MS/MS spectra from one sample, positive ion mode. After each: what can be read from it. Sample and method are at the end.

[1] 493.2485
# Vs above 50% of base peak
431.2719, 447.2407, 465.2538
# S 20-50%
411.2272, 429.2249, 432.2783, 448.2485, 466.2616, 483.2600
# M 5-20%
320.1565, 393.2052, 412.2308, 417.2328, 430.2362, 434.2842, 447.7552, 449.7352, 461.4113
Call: Mass differences fit CO to 465.2538. RT = 4.9 min

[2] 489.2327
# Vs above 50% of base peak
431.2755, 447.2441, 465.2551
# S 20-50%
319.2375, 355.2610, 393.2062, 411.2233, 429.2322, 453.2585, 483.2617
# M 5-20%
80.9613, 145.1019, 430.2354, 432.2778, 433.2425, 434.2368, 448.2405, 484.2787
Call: Small ions: 145.1019 C11H13+. RT = 5.0 min

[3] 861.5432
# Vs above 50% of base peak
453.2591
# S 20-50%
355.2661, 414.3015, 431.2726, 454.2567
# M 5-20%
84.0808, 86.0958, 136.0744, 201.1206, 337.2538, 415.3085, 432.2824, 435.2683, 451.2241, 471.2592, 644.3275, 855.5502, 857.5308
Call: Small ions: 86.0958 C5H12N+, 84.0808 C5H10N+. RT = 4.9 min

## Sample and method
Mass spectrometer: maXis
Strain: Gardnerella vaginalis JCP8481B
Medium: fecal culture medium with bile salts
Extract: methanol
Run type: medium control
Method: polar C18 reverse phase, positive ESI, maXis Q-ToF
Time: 72 h anaerobic incubation
Project: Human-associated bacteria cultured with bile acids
